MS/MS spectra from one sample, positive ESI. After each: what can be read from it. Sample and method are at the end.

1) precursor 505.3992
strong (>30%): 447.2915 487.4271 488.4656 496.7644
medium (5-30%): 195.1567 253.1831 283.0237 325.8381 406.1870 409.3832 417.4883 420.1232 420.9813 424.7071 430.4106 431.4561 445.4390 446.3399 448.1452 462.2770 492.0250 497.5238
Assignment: Ion formula probably C30H53N2O4+. A better scan would help confirm this. Some main peaks are unassigned, so the spectrum may be mixed. RT 1243 s.

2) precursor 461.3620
strong (>30%): 149.0234 [C8H5O3+]
Assignment: C29H49O4+; most likely C29H48O4 as [M+H]+. No structure assigned. RT 1248 s.
Possible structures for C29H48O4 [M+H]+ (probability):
- 0.23 1-O-decyl 2-O-undecyl benzene-1,2-dicarboxylate, CCCCCCCCCCCOC(=O)c1ccccc1C(=O)OCCCCCCCCCC
- 0.11 2-henicosoxycarbonylbenzoic acid, CCCCCCCCCCCCCCCCCCCCCOC(=O)c1ccccc1C(=O)O
- 0.66 other

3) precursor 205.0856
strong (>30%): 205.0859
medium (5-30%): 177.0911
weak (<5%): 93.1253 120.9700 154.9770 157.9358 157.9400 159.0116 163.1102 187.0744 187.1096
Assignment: Ion formula probably C12H13O3+. RT 1250 s.

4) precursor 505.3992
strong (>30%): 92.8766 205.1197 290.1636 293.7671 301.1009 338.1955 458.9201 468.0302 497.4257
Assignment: Ion formula probably C30H53N2O4+. A better scan would help confirm this. RT 1254 s.

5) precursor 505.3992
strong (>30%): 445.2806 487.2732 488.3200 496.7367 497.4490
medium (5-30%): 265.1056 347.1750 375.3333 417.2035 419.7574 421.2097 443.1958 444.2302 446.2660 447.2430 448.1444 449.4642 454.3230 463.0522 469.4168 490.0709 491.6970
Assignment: Ion formula probably C30H53N2O4+. A better scan would help confirm this. RT 1254 s.

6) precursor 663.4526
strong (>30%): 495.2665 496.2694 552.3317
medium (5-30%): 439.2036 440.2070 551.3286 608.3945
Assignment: [M+H]+ of C42H63O4P, probably Tris(2,4-di-tert-butylphenyl)phosphate, CC(C)(C)c1ccc(OP(=O)(Oc2ccc(C(C)(C)C)cc2C(C)(C)C)Oc2ccc(C(C)(C)C)cc2C(C)(C)C)c(C(C)(C)C)c1. RT 1257 s.

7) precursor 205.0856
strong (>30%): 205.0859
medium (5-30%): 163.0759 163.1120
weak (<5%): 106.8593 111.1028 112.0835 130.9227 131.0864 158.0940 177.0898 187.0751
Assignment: Ion formula probably C12H13O3+. RT 1263 s.

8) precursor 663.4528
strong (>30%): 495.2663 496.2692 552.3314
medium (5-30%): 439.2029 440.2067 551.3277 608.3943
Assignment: [M+H]+ of C42H63O4P, probably Tris(2,4-di-tert-butylphenyl)phosphate, CC(C)(C)c1ccc(OP(=O)(Oc2ccc(C(C)(C)C)cc2C(C)(C)C)Oc2ccc(C(C)(C)C)cc2C(C)(C)C)c(C(C)(C)C)c1. RT 1266 s.

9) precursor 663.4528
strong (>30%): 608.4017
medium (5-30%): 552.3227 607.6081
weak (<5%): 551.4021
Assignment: [M+H]+ of C42H63O4P, probably Tris(2,4-di-tert-butylphenyl)phosphate, CC(C)(C)c1ccc(OP(=O)(Oc2ccc(C(C)(C)C)cc2C(C)(C)C)Oc2ccc(C(C)(C)C)cc2C(C)(C)C)c(C(C)(C)C)c1. Class: Organic phosphoric acids and derivatives. A better scan would help confirm this. RT 1266 s.
Possible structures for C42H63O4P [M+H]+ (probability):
- 0.78 Tris(2,4-di-tert-butylphenyl)phosphate, CC(C)(C)c1ccc(OP(=O)(Oc2ccc(C(C)(C)C)cc2C(C)(C)C)Oc2ccc(C(C)(C)C)cc2C(C)(C)C)c(C(C)(C)C)c1
- 0.22 other

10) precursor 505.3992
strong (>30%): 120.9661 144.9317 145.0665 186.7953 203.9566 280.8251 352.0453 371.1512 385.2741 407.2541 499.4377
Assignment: Ion formula probably C30H53N2O4+. A better scan would help confirm this. RT 1267 s.

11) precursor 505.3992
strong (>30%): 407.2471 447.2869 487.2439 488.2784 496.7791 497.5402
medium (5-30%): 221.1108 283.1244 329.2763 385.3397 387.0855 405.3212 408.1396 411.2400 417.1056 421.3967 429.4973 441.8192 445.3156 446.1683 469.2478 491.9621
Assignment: Ion formula probably C30H53N2O4+. A better scan would help confirm this. RT 1268 s.

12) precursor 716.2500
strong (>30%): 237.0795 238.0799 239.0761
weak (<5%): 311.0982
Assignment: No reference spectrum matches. Tentative formulas, best first: C42H38NO10+, score 0.12. RT 1272 s.

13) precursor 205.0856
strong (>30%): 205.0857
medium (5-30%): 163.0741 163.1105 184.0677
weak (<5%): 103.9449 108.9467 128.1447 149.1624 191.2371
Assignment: Ion formula probably C12H13O3+. A better scan would help confirm this. RT 1278 s.

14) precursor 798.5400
strong (>30%): 120.9661 164.0083 [C2H8NNaO4P+] 184.0733 487.2220 [C25H37NaO6P+] 657.5212 755.4991 [C43H73NaO7P+]
medium (5-30%): 95.0853 [C7H11+] 121.1011 [C9H13+] 145.9978 [C2H6NNaO3P+] 176.9922 [C3H7NaO5P+] 185.0769 198.0891 307.2997 427.2587 445.2684 635.5398 675.5325
weak (<5%): 97.0645 [C6H9O+] 109.1011 [C8H13+] 135.1169 [C10H15+] 414.2742
Assignment: Ion formula C45H78NNaO7P+; adduct and structure open. RT 1284 s.

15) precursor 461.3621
strong (>30%): 149.0234 [C8H5O3+]
Assignment: C29H49O4+; most likely C29H48O4 as [M+H]+. No structure assigned. Class: Benzene and substituted derivatives. RT 1284 s.
Possible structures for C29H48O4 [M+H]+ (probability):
- 0.23 1-O-decyl 2-O-undecyl benzene-1,2-dicarboxylate, CCCCCCCCCCCOC(=O)c1ccccc1C(=O)OCCCCCCCCCC
- 0.11 2-henicosoxycarbonylbenzoic acid, CCCCCCCCCCCCCCCCCCCCCOC(=O)c1ccccc1C(=O)O
- 0.66 other

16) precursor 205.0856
strong (>30%): 205.0861 [C12H13O3+ (precursor)]
medium (5-30%): 163.0754 [C10H11O2+]
weak (<5%): 145.1022 156.8749 177.1263
Assignment: C12H13O3+; most likely C12H12O3 as [M+H]+. No structure assigned. RT 1287 s.
Possible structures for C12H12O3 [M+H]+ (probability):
- 0.15 1-(3,5-diacetylphenyl)ethanone, CC(=O)c1cc(C(C)=O)cc(C(C)=O)c1
- 0.85 other

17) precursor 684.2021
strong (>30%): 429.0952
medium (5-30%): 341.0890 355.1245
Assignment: Reads as siloxane background ion. A better scan would help confirm this. RT 1294 s.

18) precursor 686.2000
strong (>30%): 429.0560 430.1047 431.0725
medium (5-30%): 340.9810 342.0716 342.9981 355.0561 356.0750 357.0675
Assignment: Reads as siloxane background ion. A better scan would help confirm this. RT 1295 s.

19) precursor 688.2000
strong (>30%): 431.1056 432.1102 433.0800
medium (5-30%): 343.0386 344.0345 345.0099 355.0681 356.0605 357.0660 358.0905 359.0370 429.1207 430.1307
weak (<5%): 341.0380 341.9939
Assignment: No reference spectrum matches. Tentative formulas, best first: C29H39NO16P+, score 0.09. RT 1296 s.

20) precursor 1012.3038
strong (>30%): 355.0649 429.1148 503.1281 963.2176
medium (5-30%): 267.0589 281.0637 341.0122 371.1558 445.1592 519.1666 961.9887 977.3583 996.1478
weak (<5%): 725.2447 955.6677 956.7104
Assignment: Reads as siloxane background ion. A better scan would help confirm this. RT 1296 s.

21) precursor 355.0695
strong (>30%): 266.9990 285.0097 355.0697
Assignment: Reads as siloxane background ion. RT 1302 s.

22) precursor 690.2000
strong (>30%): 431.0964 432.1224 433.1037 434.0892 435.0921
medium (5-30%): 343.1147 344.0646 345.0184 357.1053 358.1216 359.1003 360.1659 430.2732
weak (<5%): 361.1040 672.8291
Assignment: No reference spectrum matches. Tentative formulas, best first: C32H36NO16+, score 0.09. RT 1302 s.

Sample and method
Sample origin: Homo sapiens
MS platform: LTQ Velos ETD
Method: LC-MS/MS lipidomics, positive mode
Material: cerebrospinal fluid
Clinical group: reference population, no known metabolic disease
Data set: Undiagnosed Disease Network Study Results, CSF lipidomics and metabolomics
